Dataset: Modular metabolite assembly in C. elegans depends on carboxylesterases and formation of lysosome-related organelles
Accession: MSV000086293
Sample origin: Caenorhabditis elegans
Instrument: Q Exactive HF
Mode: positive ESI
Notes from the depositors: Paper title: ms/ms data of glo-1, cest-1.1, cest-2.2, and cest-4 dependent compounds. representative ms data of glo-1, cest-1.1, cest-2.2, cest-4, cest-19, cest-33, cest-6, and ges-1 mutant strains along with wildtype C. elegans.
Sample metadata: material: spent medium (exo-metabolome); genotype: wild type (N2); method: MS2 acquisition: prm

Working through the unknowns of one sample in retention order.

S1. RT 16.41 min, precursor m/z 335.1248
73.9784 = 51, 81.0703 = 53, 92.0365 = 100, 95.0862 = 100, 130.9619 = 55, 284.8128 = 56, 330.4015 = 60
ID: Tentative composition C19H20NaO4+. This scan alone may not settle the call.

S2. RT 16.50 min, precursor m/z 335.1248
57.0706 = 5 C4H9+, 91.0547 = 66 C7H7+, 153.0389 = 7, 335.1256 = 100 precursor
ID: [M+Na]+ of C19H20O4; a weak lead is Benzyl butyl phthalate, CCCCOC(=O)c1ccccc1C(=O)OCc1ccccc1 or something close to it.
Structure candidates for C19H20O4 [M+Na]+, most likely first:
- Benzyl butyl phthalate, CCCCOC(=O)c1ccccc1C(=O)OCc1ccccc1 (0.60)
- 4-O-benzyl 1-O-butyl benzene-1,4-dicarboxylate, CCCCOC(=O)c1ccc(C(=O)OCc2ccccc2)cc1 (0.07)
- other (0.33)

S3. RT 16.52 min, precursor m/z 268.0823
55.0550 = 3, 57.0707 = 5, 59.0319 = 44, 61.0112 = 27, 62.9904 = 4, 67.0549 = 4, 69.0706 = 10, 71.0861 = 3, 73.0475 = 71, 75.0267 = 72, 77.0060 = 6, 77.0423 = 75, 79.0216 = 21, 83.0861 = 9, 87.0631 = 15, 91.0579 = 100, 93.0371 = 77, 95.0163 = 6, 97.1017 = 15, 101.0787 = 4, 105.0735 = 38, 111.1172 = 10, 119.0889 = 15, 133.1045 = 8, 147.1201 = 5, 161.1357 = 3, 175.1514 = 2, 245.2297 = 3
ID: Formula candidates: C13H18NOS2+ 0.61. The first would be C13H17NOS2 as [M+H]+. If C13H18NOS2+: peaks explained: 111.1172 C8H15+, 105.0735 C5H13S+, 97.1017 C7H13+, 93.0371 C3H9OS+, 91.0579 C4H11S+, 83.0861 C6H11+, 79.0216 C2H7OS+, 77.0423 C3H9S+, 77.0060 C2H5OS+, 75.0267 C3H7S+, 69.0706 C5H9+, 62.9904 CH3OS+, 61.0112 C2H5S+, 57.0707 C4H9+.

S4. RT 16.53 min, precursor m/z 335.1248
51.0735 = 23, 81.0708 = 35 C6H9+, 91.0548 = 100 C7H7+, 105.0348 = 32 C7H5O+, 120.0890 = 53, 177.0471 = 38, 195.7965 = 41, 212.0636 = 33, 244.0232 = 31, 335.1261 = 95 precursor
ID: [M+Na]+ of C19H20O4; a weak lead is Benzyl butyl phthalate, CCCCOC(=O)c1ccccc1C(=O)OCc1ccccc1 or something close to it.
Structure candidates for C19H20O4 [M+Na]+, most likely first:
- Benzyl butyl phthalate, CCCCOC(=O)c1ccccc1C(=O)OCc1ccccc1 (0.53)
- other (0.47)

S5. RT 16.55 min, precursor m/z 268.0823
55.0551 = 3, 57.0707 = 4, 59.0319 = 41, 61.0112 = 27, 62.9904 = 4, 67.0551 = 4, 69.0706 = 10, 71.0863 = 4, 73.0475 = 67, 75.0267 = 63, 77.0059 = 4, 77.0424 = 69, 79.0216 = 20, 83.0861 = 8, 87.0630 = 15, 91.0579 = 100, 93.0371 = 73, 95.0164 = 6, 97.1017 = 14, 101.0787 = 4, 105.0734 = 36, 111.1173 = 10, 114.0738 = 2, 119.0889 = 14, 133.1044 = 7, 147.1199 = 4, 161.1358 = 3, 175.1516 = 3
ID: Formula candidates: C13H18NOS2+ 0.60. The first would be C13H17NOS2 as [M+H]+. If C13H18NOS2+: fragments: 111.1173 C8H15+, 105.0734 C5H13S+, 97.1017 C7H13+, 93.0371 C3H9OS+, 91.0579 C4H11S+, 83.0861 C6H11+, 79.0216 C2H7OS+, 77.0424 C3H9S+, 77.0059 C2H5OS+, 75.0267 C3H7S+, 71.0863 C5H11+, 69.0706 C5H9+, 67.0551 C5H7+, 61.0112 C2H5S+, 57.0707 C4H9+.

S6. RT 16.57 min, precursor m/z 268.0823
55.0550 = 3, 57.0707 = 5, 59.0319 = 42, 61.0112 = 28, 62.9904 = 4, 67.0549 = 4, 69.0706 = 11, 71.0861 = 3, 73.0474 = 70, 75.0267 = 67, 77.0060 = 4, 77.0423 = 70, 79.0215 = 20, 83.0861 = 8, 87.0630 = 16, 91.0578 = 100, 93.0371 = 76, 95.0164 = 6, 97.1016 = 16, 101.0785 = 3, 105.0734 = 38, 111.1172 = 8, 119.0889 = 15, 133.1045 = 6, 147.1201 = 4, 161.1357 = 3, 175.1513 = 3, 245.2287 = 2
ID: Formula candidates: C13H18NOS2+ 0.73. The first would be C13H17NOS2 as [M+H]+. If C13H18NOS2+: fragments: 111.1172 C8H15+, 105.0734 C5H13S+, 97.1016 C7H13+, 93.0371 C3H9OS+, 91.0578 C4H11S+, 83.0861 C6H11+, 79.0215 C2H7OS+, 77.0423 C3H9S+, 77.0060 C2H5OS+, 75.0267 C3H7S+, 69.0706 C5H9+, 67.0549 C5H7+, 61.0112 C2H5S+, 57.0707 C4H9+.

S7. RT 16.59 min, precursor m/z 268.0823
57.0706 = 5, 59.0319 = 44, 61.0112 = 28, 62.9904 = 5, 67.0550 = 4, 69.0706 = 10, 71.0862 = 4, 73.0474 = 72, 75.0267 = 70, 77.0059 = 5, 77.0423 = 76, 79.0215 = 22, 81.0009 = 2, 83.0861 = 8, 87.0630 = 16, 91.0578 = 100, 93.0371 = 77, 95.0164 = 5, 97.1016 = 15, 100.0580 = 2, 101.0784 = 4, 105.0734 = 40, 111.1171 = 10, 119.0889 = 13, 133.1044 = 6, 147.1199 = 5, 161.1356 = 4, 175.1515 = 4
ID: Formula candidates: C13H18NOS2+ 0.64. The first would be C13H17NOS2 as [M+H]+. If C13H18NOS2+: fragments: 111.1171 C8H15+, 105.0734 C5H13S+, 97.1016 C7H13+, 93.0371 C3H9OS+, 91.0578 C4H11S+, 83.0861 C6H11+, 79.0215 C2H7OS+, 77.0423 C3H9S+, 77.0059 C2H5OS+, 75.0267 C3H7S+, 69.0706 C5H9+, 67.0550 C5H7+, 62.9904 CH3OS+, 61.0112 C2H5S+, 57.0706 C4H9+.

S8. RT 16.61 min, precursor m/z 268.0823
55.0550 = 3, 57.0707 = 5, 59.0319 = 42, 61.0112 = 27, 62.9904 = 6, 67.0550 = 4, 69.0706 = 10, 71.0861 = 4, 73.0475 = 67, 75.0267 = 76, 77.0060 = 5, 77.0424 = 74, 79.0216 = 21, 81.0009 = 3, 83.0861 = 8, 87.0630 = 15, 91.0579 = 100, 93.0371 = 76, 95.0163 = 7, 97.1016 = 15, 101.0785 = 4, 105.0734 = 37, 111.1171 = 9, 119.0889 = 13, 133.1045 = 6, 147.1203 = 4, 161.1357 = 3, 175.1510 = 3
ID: Formula candidates: C13H18NOS2+ 0.61. The first would be C13H17NOS2 as [M+H]+. If C13H18NOS2+: main product ions: 111.1171 C8H15+, 105.0734 C5H13S+, 97.1016 C7H13+, 93.0371 C3H9OS+, 91.0579 C4H11S+, 83.0861 C6H11+, 79.0216 C2H7OS+, 77.0424 C3H9S+, 77.0060 C2H5OS+, 75.0267 C3H7S+, 69.0706 C5H9+, 67.0550 C5H7+, 62.9904 CH3OS+, 61.0112 C2H5S+, 57.0707 C4H9+.

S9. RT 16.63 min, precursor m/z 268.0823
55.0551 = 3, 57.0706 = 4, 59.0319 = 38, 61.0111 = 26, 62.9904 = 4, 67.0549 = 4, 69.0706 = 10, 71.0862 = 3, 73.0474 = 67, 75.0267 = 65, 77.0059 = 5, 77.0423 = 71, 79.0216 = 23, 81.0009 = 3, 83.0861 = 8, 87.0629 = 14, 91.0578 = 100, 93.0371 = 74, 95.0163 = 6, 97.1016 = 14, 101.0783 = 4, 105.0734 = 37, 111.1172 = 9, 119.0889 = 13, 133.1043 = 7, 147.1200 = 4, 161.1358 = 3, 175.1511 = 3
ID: Formula candidates: C13H18NOS2+ 0.72. The first would be C13H17NOS2 as [M+H]+. If C13H18NOS2+: fragment formulas: 111.1172 C8H15+, 105.0734 C5H13S+, 97.1016 C7H13+, 93.0371 C3H9OS+, 91.0578 C4H11S+, 83.0861 C6H11+, 79.0216 C2H7OS+, 77.0423 C3H9S+, 77.0059 C2H5OS+, 75.0267 C3H7S+, 69.0706 C5H9+, 62.9904 CH3OS+, 61.0111 C2H5S+, 57.0706 C4H9+.

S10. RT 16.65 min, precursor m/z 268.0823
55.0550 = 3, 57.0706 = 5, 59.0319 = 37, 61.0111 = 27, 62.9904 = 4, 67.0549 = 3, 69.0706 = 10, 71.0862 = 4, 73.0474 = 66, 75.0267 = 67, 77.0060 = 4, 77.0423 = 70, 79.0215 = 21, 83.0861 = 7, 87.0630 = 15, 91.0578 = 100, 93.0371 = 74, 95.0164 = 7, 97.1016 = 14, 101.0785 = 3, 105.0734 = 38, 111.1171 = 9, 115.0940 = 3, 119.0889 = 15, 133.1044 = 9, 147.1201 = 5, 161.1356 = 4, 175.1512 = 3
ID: Formula candidates: C13H18NOS2+ 0.72. The first would be C13H17NOS2 as [M+H]+. If C13H18NOS2+: fragments: 111.1171 C8H15+, 105.0734 C5H13S+, 97.1016 C7H13+, 93.0371 C3H9OS+, 91.0578 C4H11S+, 83.0861 C6H11+, 79.0215 C2H7OS+, 77.0423 C3H9S+, 77.0060 C2H5OS+, 75.0267 C3H7S+, 69.0706 C5H9+, 61.0111 C2H5S+, 57.0706 C4H9+.

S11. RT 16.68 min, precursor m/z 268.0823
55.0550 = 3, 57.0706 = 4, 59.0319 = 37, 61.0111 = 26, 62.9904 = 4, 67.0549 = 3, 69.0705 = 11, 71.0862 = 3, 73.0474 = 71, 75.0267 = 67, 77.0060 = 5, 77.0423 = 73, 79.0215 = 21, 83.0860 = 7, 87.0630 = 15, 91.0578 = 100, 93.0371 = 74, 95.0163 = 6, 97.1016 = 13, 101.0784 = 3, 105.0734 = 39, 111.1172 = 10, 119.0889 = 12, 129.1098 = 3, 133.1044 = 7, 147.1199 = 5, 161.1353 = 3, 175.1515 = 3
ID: Formula candidates: C13H18NOS2+ 0.58. The first would be C13H17NOS2 as [M+H]+. If C13H18NOS2+: fragments: 111.1172 C8H15+, 105.0734 C5H13S+, 97.1016 C7H13+, 93.0371 C3H9OS+, 91.0578 C4H11S+, 83.0860 C6H11+, 79.0215 C2H7OS+, 77.0423 C3H9S+, 77.0060 C2H5OS+, 75.0267 C3H7S+, 69.0705 C5H9+, 62.9904 CH3OS+, 61.0111 C2H5S+, 57.0706 C4H9+.

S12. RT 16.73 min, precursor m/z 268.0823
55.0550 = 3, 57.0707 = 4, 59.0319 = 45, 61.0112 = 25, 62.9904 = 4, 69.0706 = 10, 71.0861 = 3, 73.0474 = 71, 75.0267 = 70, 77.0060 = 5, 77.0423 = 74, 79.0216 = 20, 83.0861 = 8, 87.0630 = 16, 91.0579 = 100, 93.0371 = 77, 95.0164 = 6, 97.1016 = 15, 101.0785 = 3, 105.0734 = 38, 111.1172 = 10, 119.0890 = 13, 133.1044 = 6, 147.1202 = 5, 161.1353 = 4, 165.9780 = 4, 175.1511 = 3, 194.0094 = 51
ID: Formula candidates: C13H18NOS2+ 0.71. The first would be C13H17NOS2 as [M+H]+. If C13H18NOS2+: peaks explained: 194.0094 C9H8NS2+, 111.1172 C8H15+, 105.0734 C5H13S+, 97.1016 C7H13+, 93.0371 C3H9OS+, 91.0579 C4H11S+, 83.0861 C6H11+, 79.0216 C2H7OS+, 77.0423 C3H9S+, 77.0060 C2H5OS+, 75.0267 C3H7S+, 69.0706 C5H9+, 62.9904 CH3OS+, 61.0112 C2H5S+.

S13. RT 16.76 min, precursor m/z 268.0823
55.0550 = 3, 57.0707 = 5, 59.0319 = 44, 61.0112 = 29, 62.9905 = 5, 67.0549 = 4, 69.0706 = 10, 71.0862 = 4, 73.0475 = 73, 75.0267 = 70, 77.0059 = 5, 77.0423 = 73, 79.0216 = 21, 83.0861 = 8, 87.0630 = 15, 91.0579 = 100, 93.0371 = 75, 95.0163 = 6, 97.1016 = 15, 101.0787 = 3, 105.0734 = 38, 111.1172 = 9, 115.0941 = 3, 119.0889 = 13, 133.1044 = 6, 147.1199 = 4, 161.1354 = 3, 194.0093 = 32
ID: By mass alone: 83.0861 C6H11+, 69.0706 C5H9+.

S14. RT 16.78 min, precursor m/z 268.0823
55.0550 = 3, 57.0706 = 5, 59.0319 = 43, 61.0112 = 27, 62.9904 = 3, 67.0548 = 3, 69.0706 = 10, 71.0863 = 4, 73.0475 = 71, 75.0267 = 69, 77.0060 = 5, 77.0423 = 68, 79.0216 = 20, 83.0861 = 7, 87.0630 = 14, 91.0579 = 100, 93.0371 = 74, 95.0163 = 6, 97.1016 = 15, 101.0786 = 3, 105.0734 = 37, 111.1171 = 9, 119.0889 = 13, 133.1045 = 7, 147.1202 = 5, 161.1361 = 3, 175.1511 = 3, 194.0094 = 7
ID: By mass alone: 83.0861 C6H11+, 69.0706 C5H9+.

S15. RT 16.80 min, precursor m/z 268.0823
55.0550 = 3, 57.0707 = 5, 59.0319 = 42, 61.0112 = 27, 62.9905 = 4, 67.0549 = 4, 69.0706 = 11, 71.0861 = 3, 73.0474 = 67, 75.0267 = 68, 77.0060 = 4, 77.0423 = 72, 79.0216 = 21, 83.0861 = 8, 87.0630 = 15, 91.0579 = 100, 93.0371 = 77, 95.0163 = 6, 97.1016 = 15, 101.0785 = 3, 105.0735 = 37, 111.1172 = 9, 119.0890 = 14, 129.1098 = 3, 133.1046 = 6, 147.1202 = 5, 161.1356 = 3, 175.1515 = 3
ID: Formula candidates: C13H18NOS2+ 0.57. The first would be C13H17NOS2 as [M+H]+. If C13H18NOS2+: peaks explained: 111.1172 C8H15+, 105.0735 C5H13S+, 97.1016 C7H13+, 93.0371 C3H9OS+, 91.0579 C4H11S+, 83.0861 C6H11+, 79.0216 C2H7OS+, 77.0423 C3H9S+, 77.0060 C2H5OS+, 75.0267 C3H7S+, 69.0706 C5H9+, 67.0549 C5H7+, 61.0112 C2H5S+, 57.0707 C4H9+.

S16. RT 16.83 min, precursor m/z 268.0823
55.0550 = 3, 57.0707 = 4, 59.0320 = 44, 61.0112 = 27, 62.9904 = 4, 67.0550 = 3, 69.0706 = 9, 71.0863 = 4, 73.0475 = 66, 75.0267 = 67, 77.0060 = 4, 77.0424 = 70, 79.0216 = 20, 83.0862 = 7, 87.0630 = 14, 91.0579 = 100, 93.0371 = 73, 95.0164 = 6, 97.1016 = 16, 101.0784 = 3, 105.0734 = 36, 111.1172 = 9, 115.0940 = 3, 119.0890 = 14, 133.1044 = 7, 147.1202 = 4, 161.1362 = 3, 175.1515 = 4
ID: Formula candidates: C13H18NOS2+ 0.64. The first would be C13H17NOS2 as [M+H]+. If C13H18NOS2+: fragments: 111.1172 C8H15+, 105.0734 C5H13S+, 97.1016 C7H13+, 93.0371 C3H9OS+, 91.0579 C4H11S+, 83.0862 C6H11+, 79.0216 C2H7OS+, 77.0424 C3H9S+, 77.0060 C2H5OS+, 75.0267 C3H7S+, 69.0706 C5H9+, 61.0112 C2H5S+, 57.0707 C4H9+.

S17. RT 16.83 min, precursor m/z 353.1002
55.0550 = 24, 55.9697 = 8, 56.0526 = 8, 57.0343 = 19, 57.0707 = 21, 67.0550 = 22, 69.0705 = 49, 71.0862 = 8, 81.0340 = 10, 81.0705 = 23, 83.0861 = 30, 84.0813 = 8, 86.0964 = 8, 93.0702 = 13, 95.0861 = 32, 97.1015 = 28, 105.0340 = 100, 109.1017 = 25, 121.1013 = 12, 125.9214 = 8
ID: By mass alone: 121.1013 C9H13+, 109.1017 C8H13+, 97.1015 C7H13+, 95.0861 C7H11+, 93.0702 C7H9+, 86.0964 C5H12N+, 84.0813 C5H10N+, 83.0861 C6H11+, 81.0705 C6H9+, 81.0340 C5H5O+, 71.0862 C5H11+, 69.0705 C5H9+, 67.0550 C5H7+, 57.0707 C4H9+, 57.0343 C3H5O+.

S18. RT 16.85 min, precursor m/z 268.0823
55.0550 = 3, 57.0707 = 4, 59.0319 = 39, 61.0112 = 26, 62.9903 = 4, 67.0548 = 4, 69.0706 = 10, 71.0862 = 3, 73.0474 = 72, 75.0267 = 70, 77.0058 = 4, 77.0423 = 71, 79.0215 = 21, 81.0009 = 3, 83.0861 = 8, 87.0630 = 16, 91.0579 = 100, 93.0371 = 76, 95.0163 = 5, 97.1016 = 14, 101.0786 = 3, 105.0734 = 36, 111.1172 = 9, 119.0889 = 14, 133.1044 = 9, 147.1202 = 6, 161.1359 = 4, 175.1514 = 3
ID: By mass alone: 83.0861 C6H11+, 69.0706 C5H9+.

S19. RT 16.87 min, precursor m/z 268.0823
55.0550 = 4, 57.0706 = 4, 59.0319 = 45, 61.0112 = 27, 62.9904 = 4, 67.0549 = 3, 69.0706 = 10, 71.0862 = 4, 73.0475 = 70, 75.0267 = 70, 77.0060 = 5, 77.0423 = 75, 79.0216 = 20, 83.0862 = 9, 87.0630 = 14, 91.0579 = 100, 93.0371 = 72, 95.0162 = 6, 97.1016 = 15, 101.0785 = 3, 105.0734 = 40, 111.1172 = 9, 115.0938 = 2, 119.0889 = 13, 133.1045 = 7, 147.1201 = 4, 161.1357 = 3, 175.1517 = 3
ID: Formula candidates: C13H18NOS2+ 0.58. The first would be C13H17NOS2 as [M+H]+. If C13H18NOS2+: fragment formulas: 111.1172 C8H15+, 105.0734 C5H13S+, 97.1016 C7H13+, 93.0371 C3H9OS+, 91.0579 C4H11S+, 83.0862 C6H11+, 79.0216 C2H7OS+, 77.0423 C3H9S+, 77.0060 C2H5OS+, 75.0267 C3H7S+, 71.0862 C5H11+, 69.0706 C5H9+, 62.9904 CH3OS+, 61.0112 C2H5S+, 57.0706 C4H9+.
